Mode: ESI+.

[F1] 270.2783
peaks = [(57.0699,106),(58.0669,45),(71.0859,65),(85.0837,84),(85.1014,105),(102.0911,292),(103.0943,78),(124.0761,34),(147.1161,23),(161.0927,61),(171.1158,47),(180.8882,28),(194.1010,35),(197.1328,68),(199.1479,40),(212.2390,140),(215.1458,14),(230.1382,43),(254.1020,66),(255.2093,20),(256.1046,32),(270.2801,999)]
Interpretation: Tentative composition C17H36NO+. Retention time: 9.1 min.

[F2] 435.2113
peaks = [(59.0497,380,"C3H7O+"),(71.0512,420),(81.0708,121,"C6H9+"),(109.1028,75),(115.0757,999,"C6H11O2+"),(137.1323,169,"C10H17+"),(146.9799,198),(203.0468,77),(221.0552,333,"C6H15NaO5P+"),(303.1186,64),(303.1411,16),(321.1423,122,"C12H27NaO6P+"),(353.1435,63),(365.1747,92),(401.8051,56)]
Interpretation: C18H37NaO8P+; most likely C18H37O8P as [M+Na]+. No structure assigned. A better scan would help confirm this. Retention time: 9.0 min.
Candidates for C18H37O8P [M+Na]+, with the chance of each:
0.10 bis(2-butoxyethyl) 2-(4-oxobutoxy)ethyl phosphate, CCCCOCCOP(=O)(OCCOCCCC)OCCOCCCC=O
0.07 CCCCOCCOP(=O)(OCCOCCCC)OCCOC(=O)CCC (in silico)
0.83 something else

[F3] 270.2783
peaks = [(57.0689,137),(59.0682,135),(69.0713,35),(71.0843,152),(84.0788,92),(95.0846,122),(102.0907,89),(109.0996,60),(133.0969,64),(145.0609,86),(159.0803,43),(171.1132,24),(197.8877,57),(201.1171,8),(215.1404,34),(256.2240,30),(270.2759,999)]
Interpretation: Fragments with one fitting formula: 57.0689 C4H9+. Retention time: 9.0 min.

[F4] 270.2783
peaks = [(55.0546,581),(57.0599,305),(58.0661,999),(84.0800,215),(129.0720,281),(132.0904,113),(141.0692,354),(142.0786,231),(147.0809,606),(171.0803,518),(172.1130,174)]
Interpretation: Composition C17H36NO+; not identified further. A better scan would help confirm this. Retention time: 9.0 min.

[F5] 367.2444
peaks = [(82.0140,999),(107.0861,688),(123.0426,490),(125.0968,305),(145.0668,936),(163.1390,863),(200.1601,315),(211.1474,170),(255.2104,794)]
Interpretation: Fragments with one fitting formula: 125.0968 C8H13O+, 107.0861 C8H11+. Retention time: 9.0 min.

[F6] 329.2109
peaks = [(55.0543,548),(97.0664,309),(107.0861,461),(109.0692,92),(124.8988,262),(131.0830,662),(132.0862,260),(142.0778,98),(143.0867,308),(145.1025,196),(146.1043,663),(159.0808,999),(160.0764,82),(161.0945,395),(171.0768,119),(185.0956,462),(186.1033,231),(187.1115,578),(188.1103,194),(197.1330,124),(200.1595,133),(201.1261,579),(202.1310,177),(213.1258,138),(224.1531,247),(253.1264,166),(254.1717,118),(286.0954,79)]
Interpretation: C21H29O3+; most likely C21H28O3 as [M+H]+. No structure assigned. Retention time: 9.1 min.

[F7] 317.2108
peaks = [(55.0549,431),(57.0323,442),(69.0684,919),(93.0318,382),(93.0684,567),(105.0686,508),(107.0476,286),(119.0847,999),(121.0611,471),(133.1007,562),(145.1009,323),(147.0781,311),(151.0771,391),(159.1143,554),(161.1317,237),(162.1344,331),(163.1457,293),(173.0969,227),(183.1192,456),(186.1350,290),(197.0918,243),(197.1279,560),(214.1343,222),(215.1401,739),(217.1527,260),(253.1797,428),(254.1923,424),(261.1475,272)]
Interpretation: C20H29O3+; most likely C20H28O3 as [M+H]+. No structure assigned. Much of the strong signal is not assigned to this ion. Retention time: 9.0 min.

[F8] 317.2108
peaks = [(81.0705,134,"C6H9+"),(107.0856,175,"C8H11+"),(121.1022,48),(147.0807,287,"C10H11O+"),(149.0954,142,"C10H13O+"),(153.8208,150),(173.1310,77),(189.1285,270),(191.1098,39),(201.1242,73),(211.0978,181),(213.1270,188,"C15H17O+"),(215.1461,138),(253.2867,20),(255.2094,200,"C19H27+ (loss of CH2O3)"),(256.2095,120),(271.2065,466,"C19H27O+ (loss of CH2O2)"),(272.2112,381),(299.1983,238,"C20H27O2+ (loss of H2O)"),(300.2074,37),(301.2207,67),(302.2180,166),(317.2104,999,"C20H29O3+ (precursor)")]
Interpretation: C20H29O3+; most likely C20H28O3 as [M+H]+. No structure assigned. Retention time: 9.1 min.
Candidates, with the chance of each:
0.14 Pisiferic acid, CC(C)c1cc2c(cc1O)C1(C(=O)O)CCCC(C)(C)C1CC2 as [M+H]+
0.13 CC(C)C1(O)C=C2C(=O)CC3C(C)(C(=O)O)CCCC3(C)C2CC1 as [M+H-H2O]+
0.10 CC(C)C1=CCC2C(=CCC3C(C)(C(=O)O)CCCC23C)C1=O as [M+H]+
0.03 Abiesadine e, CC(C)C1=CCC2C(=C1)C(=O)CC1C(C)(C(=O)O)CCCC21C as [M+H]+
0.60 something else

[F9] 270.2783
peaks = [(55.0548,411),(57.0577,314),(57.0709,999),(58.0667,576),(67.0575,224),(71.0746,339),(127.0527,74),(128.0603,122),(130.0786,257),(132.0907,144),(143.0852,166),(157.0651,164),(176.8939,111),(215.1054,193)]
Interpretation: Composition C17H36NO+; not identified further. A better scan would help confirm this. Retention time: 9.0 min.

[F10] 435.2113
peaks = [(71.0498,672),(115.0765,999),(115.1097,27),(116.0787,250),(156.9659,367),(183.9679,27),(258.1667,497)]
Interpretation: Composition C18H37NaO8P+; not identified further. A better scan would help confirm this. Retention time: 9.0 min.

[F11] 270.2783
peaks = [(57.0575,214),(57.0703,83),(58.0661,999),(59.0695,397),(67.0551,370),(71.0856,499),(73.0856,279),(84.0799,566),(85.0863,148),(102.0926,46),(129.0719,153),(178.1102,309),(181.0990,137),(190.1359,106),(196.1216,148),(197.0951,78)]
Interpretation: Tentative composition C17H36NO+. Retention time: 9.1 min.

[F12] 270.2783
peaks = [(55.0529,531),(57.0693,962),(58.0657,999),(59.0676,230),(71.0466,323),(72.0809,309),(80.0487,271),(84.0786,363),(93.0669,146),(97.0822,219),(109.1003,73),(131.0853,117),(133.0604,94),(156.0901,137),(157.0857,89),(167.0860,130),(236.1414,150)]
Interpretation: Composition C17H36NO+; not identified further. Retention time: 9.0 min.

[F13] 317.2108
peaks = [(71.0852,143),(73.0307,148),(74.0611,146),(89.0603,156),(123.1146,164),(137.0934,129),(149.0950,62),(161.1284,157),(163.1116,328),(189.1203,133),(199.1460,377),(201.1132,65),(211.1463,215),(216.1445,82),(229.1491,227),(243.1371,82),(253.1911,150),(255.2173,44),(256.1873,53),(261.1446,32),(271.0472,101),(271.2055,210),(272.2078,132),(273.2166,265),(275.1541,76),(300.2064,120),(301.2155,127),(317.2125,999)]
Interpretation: C20H29O3+; most likely C20H28O3 as [M+H]+. No structure assigned. Retention time: 9.1 min.

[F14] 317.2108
peaks = [(67.0553,172),(70.0561,275),(103.0933,206),(109.1013,200,"C8H13+"),(125.0969,83,"C8H13O+"),(132.0788,156),(137.1315,190,"C10H17+"),(149.0979,356),(153.0897,99),(163.1109,174,"C11H15O+"),(163.1518,54),(186.1052,87),(189.1317,103),(199.1456,110),(215.1382,115),(217.1255,65),(233.1149,102),(243.1423,54),(244.2121,119),(249.1124,60),(252.1606,68),(255.2103,157,"C19H27+ (loss of CH2O3)"),(256.2172,105,"C19H28+•"),(271.2051,953,"C19H27O+ (loss of CH2O2)"),(272.2142,83),(273.2104,89),(300.2035,55),(317.2105,999,"C20H29O3+ (precursor)")]
Interpretation: C20H29O3+; most likely C20H28O3 as [M+H]+. No structure assigned. Retention time: 9.0 min.

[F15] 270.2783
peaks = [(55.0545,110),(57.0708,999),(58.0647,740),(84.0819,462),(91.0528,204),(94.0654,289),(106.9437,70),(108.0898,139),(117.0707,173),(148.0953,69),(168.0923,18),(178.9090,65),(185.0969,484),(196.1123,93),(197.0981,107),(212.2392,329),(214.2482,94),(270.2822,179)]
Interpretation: Tentative composition C17H36NO+. Retention time: 9.1 min.

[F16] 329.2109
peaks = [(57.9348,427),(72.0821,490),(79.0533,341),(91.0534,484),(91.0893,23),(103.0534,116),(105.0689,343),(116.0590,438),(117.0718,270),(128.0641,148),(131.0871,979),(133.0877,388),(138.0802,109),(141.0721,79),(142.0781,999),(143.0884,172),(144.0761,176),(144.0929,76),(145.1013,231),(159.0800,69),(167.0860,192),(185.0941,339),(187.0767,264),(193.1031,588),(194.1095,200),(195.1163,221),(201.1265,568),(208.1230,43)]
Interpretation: C21H29O3+; most likely C21H28O3 as [M+H]+. No structure assigned. Much of the strong signal is not assigned to this ion. Retention time: 9.1 min.

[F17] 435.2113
peaks = [(89.0595,481,"C4H9O2+"),(89.0872,18),(146.0934,194),(146.9810,33),(203.1449,174),(221.0549,164,"C6H15NaO5P+"),(249.1625,251),(297.1818,257,"C13H30O5P+"),(302.2483,116),(321.1444,999),(322.1461,538),(322.2255,24),(327.3671,19),(337.1466,347),(351.1936,28),(353.1435,33),(357.1827,120,"C18H30O5P+ (loss of H7NaO3)"),(435.2087,85,"C18H37NaO8P+ (precursor)")]
Interpretation: C18H37NaO8P+; most likely C18H37O8P as [M+Na]+. No structure assigned. A better scan would help confirm this. Retention time: 9.1 min.
Candidates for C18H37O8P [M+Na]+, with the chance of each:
0.10 bis(2-butoxyethyl) 2-(4-oxobutoxy)ethyl phosphate, CCCCOCCOP(=O)(OCCOCCCC)OCCOCCCC=O
0.07 CCCCOCCOP(=O)(OCCOCCCC)OCCOC(=O)CCC (in silico)
0.83 something else

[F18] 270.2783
peaks = [(51.0213,103),(57.0569,260),(58.0643,999,"C3H8N+"),(58.9608,62),(59.0693,76),(65.0371,160),(67.0525,158),(84.0432,373),(127.0530,220),(129.0663,118),(145.0858,97),(153.0691,116)]
Interpretation: Composition C17H36NO+; not identified further. A better scan would help confirm this. Retention time: 9.0 min.

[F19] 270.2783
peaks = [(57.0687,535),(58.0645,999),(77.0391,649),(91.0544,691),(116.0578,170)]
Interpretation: Tentative composition C17H36NO+. A better scan would help confirm this. Retention time: 9.1 min.

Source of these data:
Sample origin: Tolypocladium inflatum
Mass spectrometer: 6545 Q-TOF LC/MS
Preparation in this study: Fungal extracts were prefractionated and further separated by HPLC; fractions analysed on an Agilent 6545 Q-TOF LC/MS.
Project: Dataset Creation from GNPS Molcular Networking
